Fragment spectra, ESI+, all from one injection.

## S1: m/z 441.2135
441.2128:100[C23H29N4O5+ precursor] 98.0601:77[C5H8NO+] 225.0912:58[C15H13O2+] 97.0761:34[C5H9N2+] 157.1088:29[C6H13N4O+] 267.1012:24[C17H15O3+] 285.1125:22[C17H17O4+] 115.0865:16[C5H11N2O+] 114.1026:15[C5H12N3+] 72.0810:12[C4H10N+] 55.0546:7[C4H7+] 140.0818:6[C6H10N3O+] 283.0956:3 131.1288:2
ID: Ion C23H29N4O5+, likely [M+H]+ of C23H28N4O5; structure open. Estimated probability 0.76. Eluted at 3.0 min.
Candidates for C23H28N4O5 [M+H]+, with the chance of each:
- 0.13 N=C(N)NCCCCNC(=O)C1c2cc(CCC(=O)O)ccc2OC1c1ccc(O)cc1 (in silico)
- 0.03 N=C(N)NCCCCNC(=O)C1C(c2ccc(O)cc2)C(C(=O)O)C1c1ccc(O)cc1 (in silico)
- 0.84 something else

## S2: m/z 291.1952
291.1949:100[C18H27O3+ precursor] 166.0862:82 135.0804:75[C9H11O+] 109.0647:43[C7H9O+] 273.1847:41[C18H25O2+ (H2O lost)] 217.1589:28[C15H21O+ (C3H6O2 lost)] 131.0854:23[C10H11+] 149.0960:21[C10H13O+] 81.0701:19[C6H9+] 145.1013:18[C11H13+] 57.0340:17[C3H5O+] 107.0853:16[C8H11+] 161.0963:15[C11H13O+] 67.0546:14[C5H7+]
ID: The ion is C18H27O3+. Estimated probability 1.00. Eluted at 3.0 min.

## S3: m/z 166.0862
166.0863:100[C9H12NO2+ precursor] 84.9598:33 106.0651:33[C7H8N+ (C2H4O2 lost)] 120.0806:18[C8H10N+ (CH2O2 lost)] 142.9671:11 148.0755:6[C9H10NO+ (H2O lost)] 107.0729:6[C7H9N+•] 102.9702:4 93.0699:2[C7H9+ (C2H3NO2 lost)] 142.9778:1 124.0875:1 136.0758:1[C8H10NO+ (CH2O lost)] 120.9808:1 79.0545:1
ID: Ion C9H12NO2+, likely [M+H]+ of C9H11NO2; structure open. Estimated probability 0.92. Eluted at 3.1 min.
Candidates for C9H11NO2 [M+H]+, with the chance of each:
- 0.42 3-(4-Aminophenyl)propionic acid, Nc1ccc(CCC(=O)O)cc1
- 0.03 3-(3-aminophenyl)propanoic acid, Nc1cccc(CCC(=O)O)c1
- 0.55 something else

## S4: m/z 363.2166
193.1223:100[C12H17O2+] 363.2177:48[C21H31O5+ precursor] 147.1168:38[C11H15+] 105.0696:11[C8H9+] 194.1257:6 91.0544:4 119.0859:3 81.0701:3 304.6814:2
ID: Ion C21H31O5+, likely [M+H]+ of C21H30O5; structure open. Estimated probability 0.73. Eluted at 3.1 min.

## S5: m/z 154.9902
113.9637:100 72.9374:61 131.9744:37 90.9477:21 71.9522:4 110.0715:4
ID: Likely inorganic or metal-containing ion. Estimated probability 0.80. Eluted at 3.2 min.

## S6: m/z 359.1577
359.1574:100[C17H24N2NaO5+ precursor] 204.0632:46[C9H11NNaO3+] 206.0424:11[C8H9NNaO4+] 221.0662:2
ID: Best ion formula, uncertain: C17H24N2NaO5+. This scan alone may not settle the call. Estimated probability 0.80. Eluted at 3.2 min.

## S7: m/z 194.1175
194.1175:100[C11H16NO2+ precursor] 135.0440:60[C8H7O2+ (C3H9N lost)] 58.0656:18[C3H8N+] 91.9137:3 107.0492:2 71.9522:2 152.0703:2 107.9230:1 94.9795:1
ID: [M]+ of C11H16NO2; best candidate, uncertain: (4-carboxyphenyl)methyl-trimethylazanium, C[N+](C)(C)Cc1ccc(C(=O)O)cc1. Estimated probability 0.58. Eluted at 3.2 min.
Candidates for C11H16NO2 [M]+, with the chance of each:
- 0.58 (4-carboxyphenyl)methyl-trimethylazanium, C[N+](C)(C)Cc1ccc(C(=O)O)cc1
- 0.06 (3-carboxyphenyl)methyl-trimethylazanium, C[N+](C)(C)Cc1cccc(C(=O)O)c1
- 0.36 something else

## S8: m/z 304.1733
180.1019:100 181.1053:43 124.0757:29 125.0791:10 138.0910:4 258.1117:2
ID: The ion is C17H23N2O3+. What was isolated is the M+1 isotope of that ion. Estimated probability 0.93. Eluted at 3.2 min.

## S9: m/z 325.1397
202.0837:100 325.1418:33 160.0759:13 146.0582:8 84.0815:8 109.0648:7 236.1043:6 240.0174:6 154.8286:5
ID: Formula candidates: C15H21N2O6+, score 0.23. Fragments with one fitting formula: 109.0648 C7H9O+, 84.0815 C5H10N+. Eluted at 3.2 min.

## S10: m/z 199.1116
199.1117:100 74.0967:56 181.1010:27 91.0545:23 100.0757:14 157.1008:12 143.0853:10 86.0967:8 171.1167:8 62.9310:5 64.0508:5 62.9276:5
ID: Neutral losses: H2O to 181.1010, CO to 171.1167, C2H2O to 157.1008. Fragments with one fitting formula: 171.1167 C13H15+, 157.1008 C12H13+, 143.0853 C11H11+, 91.0545 C7H7+, 74.0967 C4H12N+. Eluted at 3.2 min.

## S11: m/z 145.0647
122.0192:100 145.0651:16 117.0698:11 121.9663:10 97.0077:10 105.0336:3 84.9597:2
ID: The ion is C10H9O+. This scan alone may not settle the call. Much of the strong signal is not assigned to this ion. Eluted at 3.3 min.

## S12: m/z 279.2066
279.2064:100[C16H27N2O2+ precursor] 179.1543:37[C11H19N2+] 101.0597:32[C5H9O2+] 123.0915:11[C7H11N2+] 55.0547:9[C4H7+] 120.0808:9[C8H10N+]
ID: Best ion formula, uncertain: C16H27N2O2+. Estimated probability 0.87. Eluted at 3.3 min.

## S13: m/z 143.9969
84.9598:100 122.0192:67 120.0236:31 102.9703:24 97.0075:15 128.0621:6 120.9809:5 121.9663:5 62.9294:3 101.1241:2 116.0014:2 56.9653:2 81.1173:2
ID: Likely inorganic or metal-containing ion. This scan alone may not settle the call. Estimated probability 0.78. Eluted at 3.3 min.

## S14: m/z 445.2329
250.1438:100[C14H20NO3+] 267.1704:77[C14H23N2O3+] 72.0811:61[C4H10N+] 137.0600:51[C8H9O2+] 445.2308:31[C24H33N2O6+ precursor] 226.1225:23[C15H16NO+] 179.0702:9[C10H11O3+] 251.1472:8 249.1611:7 301.1545:7[C17H21N2O3+] 91.9118:6 85.0844:6 330.1164:5 95.0578:5
ID: [M+H]+ of C24H32N2O6; best candidate, uncertain: JBIR-94, COc1cc(CCC(=O)NCCCCNC(=O)CCc2ccc(O)c(OC)c2)ccc1O. Estimated probability 0.69. Eluted at 3.4 min.
Candidates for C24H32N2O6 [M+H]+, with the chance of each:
- 0.69 JBIR-94, COc1cc(CCC(=O)NCCCCNC(=O)CCc2ccc(O)c(OC)c2)ccc1O
- 0.31 something else

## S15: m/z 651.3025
337.1188:100[C19H17N2O4+] 166.0864:65[C9H12NO2+] 140.0710:34[C7H10NO2+] 339.1337:31[C19H19N2O4+] 338.1238:31 478.1965:30[C26H28N3O6+] 371.1603:16[C20H23N2O5+] 385.1384:13[C20H21N2O6+] 261.1241:12[C14H17N2O3+] 309.1218:11[C15H19NO6+•] 369.1446:11[C20H21N2O5+] 174.0554:10[C10H8NO2+] 313.1176:10[C17H17N2O4+] 101.8651:8
ID: Ion C34H43N4O9+, likely [M+H]+ of C34H42N4O9; structure open. Estimated probability 0.85. Eluted at 3.4 min.

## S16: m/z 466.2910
156.0769:100[C6H10N3O2+] 110.0714:85[C5H8N3+] 466.2923:48[C24H40N3O6+ precursor] 91.9103:4 95.0607:4[C5H7N2+] 97.1016:3 396.9665:3 80.9422:3 55.0550:3
ID: Best ion formula, uncertain: C24H40N3O6+. Class: Carboxylic acids and derivatives. Estimated probability 0.64. Eluted at 3.4 min.

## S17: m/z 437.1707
378.0974:100[C21H16NO6+ (C3H9N lost)] 72.0811:85[C4H10N+] 420.1447:80[C24H22NO6+ (NH3 lost)] 379.1007:10 421.1480:6 366.0969:6[C20H16NO6+ (C4H9N lost)] 349.0716:5[C20H13O6+ (C4H12N2 lost)] 263.0015:3 249.0216:3 198.9883:3 192.9583:3 91.9150:3 186.0473:3 126.0292:3
ID: Best ion formula, uncertain: C24H25N2O6+. Estimated probability 0.82. Eluted at 3.4 min.

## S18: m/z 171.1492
171.1493:100[C9H19N2O+ precursor] 89.0710:69[C3H9N2O+ (C6H10 lost)] 148.9770:61 72.0447:50[C3H6NO+ (C6H13N lost)] 130.9666:33 125.9611:21 55.0547:20[C4H7+] 143.0856:19 83.0858:12[C6H11+ (C3H8N2O lost)] 88.9527:7 62.8973:4
ID: Tentatively 3-Cyclohexyl-1,1-dimethylurea, CN(C)C(=O)NC1CCCCC1 or a related isomer (C9H18N2O, [M+H]+). Estimated probability 0.63. Eluted at 3.5 min.
Candidates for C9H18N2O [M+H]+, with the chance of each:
- 0.46 3-Cyclohexyl-1,1-dimethylurea, CN(C)C(=O)NC1CCCCC1
- 0.54 something else

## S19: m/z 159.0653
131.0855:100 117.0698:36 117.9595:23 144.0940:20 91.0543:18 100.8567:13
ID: Best ion formula, uncertain: C7H11O4+. This scan alone may not settle the call. Eluted at 3.5 min.

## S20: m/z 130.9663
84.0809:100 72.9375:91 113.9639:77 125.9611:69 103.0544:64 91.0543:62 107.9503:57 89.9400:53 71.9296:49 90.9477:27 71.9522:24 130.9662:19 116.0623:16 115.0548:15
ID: Likely inorganic or metal-containing ion. Estimated probability 0.80. Eluted at 3.5 min.

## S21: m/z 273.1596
148.0758:100[C9H10NO+] 163.0390:35 273.1588:6[C16H21N2O2+ precursor] 149.0825:6 105.0695:2
ID: Best ion formula, uncertain: C16H21N2O2+. This scan alone may not settle the call. Estimated probability 0.82. Eluted at 3.5 min.

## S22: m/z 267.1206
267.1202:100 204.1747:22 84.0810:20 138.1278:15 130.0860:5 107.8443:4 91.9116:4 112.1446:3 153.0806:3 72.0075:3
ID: Fragments with one fitting formula: 84.0810 C5H10N+, 72.0075 C2H2NO2+. Eluted at 3.5 min.

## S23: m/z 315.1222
149.0599:100[C9H9O2+] 133.0649:64[C9H9O+] 107.0492:55[C7H7O+] 297.1119:22[C18H17O4+ (H2O lost)] 123.0441:18[C7H7O2+] 279.1017:18[C18H15O3+ (2 H2O lost)] 315.1231:14[C18H19O5+ precursor] 161.0603:7[C10H9O2+] 261.0909:6[C18H13O2+ (3 H2O lost)] 121.0648:5[C8H9O+] 175.0754:4[C11H11O2+] 165.0550:4 145.0647:4 81.0701:4
ID: Ion C18H19O5+, likely [M+H]+ of C18H18O5; structure open. Estimated probability 0.99. Eluted at 3.6 min.
Candidates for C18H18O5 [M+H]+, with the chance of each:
- 0.23 4-Hydroxyenterolactone, O=C1OCC(Cc2cccc(O)c2)C1Cc1ccc(O)c(O)c1
- 0.20 4'-Hydroxyenterolactone, O=C1OCC(Cc2ccc(O)c(O)c2)C1Cc1cccc(O)c1
- 0.06 5-Hydroxyenterolactone, O=C1OCC(Cc2cccc(O)c2)C1Cc1cc(O)cc(O)c1
- 0.05 2'-Hydroxyenterolactone, O=C1OCC(Cc2cccc(O)c2O)C1Cc1cccc(O)c1
- 0.46 something else

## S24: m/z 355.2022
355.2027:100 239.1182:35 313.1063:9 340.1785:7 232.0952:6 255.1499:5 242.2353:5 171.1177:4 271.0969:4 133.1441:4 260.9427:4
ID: Formula candidates: C21H27N2O3+, score 0.17. Fragments with one fitting formula: 133.1441 C5H17N4+. Eluted at 3.6 min.

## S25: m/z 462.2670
126.0220:100[C2H8NO3S+] 337.2527:75[C24H33O+] 462.2675:58[C26H40NO4S+ precursor] 209.1327:45[C16H17+] 319.2422:40[C24H31+] 227.1433:34[C16H19O+] 208.0640:31[C7H14NO4S+] 199.1482:22[C15H19+] 159.1171:18[C12H15+] 213.1637:17[C16H21+] 227.1787:15[C17H23+] 145.1015:13[C11H13+] 157.1014:13[C12H13+] 105.0701:12[C8H9+]
ID: Best ion formula, uncertain: C26H40NO4S+. Estimated probability 0.64. Eluted at 3.6 min.

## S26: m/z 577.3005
311.1382:100[C18H19N2O3+] 164.0707:59[C9H10NO2+] 436.2242:51[C25H30N3O4+] 166.0864:50[C9H12NO2+] 148.0757:40[C9H10NO+] 287.1396:31[C16H19N2O3+] 140.0706:30[C7H10NO2+] 312.1455:26[C15H22NO6+] 313.1537:23[C18H21N2O3+] 452.2182:10[C25H30N3O5+] 124.0759:10[C7H10NO+] 271.1434:7[C16H19N2O2+] 415.7669:7 298.3164:6
ID: Best ion formula, uncertain: C32H41N4O6+. Estimated probability 0.58. Eluted at 3.7 min.

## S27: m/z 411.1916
177.0547:100[C10H9O3+ feruloyl acylium] 147.0441:31[C9H7O2+ coumaroyl acylium] 145.0285:24[C9H5O2+] 235.1442:24[C13H19N2O2+ (*NCCCCNC(=O)C=Cc1ccc(O)cc1)] 265.1543:19[C14H21N2O3+] 72.0811:3 218.1187:3 393.2280:3 411.1901:2[C23H27N2O5+ precursor]
ID: Likely COc1cc(C=CC(=O)NCCCCNC(=O)C=Cc2ccc(O)cc2)ccc1O (C23H26N2O5, [M+H]+). Estimated probability 0.72. Eluted at 3.7 min.
Candidates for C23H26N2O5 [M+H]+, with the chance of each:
- 0.72 COc1cc(C=CC(=O)NCCCCNC(=O)C=Cc2ccc(O)cc2)ccc1O
- 0.04 Coumaroyl feruloylputrescine, COc1cc(C=CC(=O)N(CCCCN)C(=O)C=Cc2ccc(O)cc2)ccc1O
- 0.24 something else

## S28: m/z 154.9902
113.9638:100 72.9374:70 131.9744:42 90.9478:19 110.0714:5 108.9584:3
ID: Likely inorganic or metal-containing ion. Estimated probability 0.80. Eluted at 3.7 min.

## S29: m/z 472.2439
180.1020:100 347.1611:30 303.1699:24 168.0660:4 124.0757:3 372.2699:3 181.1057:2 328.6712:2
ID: Formula candidates: C25H34N3O6+, score 0.47. Eluted at 3.8 min.

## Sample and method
Organism or sample type: Mus musculus
MS platform: Q Exactive
Time: day 62
Latitude and longitude as deposited: 40.10 N, 107.25 W
Treatment: vehicle (borate-buffered saline)
Setting: chronic disruption of rhythms
Material: feces
Method: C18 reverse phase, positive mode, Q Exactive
Strain: C57BL/6N
Social defeat: SD
Project: ONR Primary - Stool
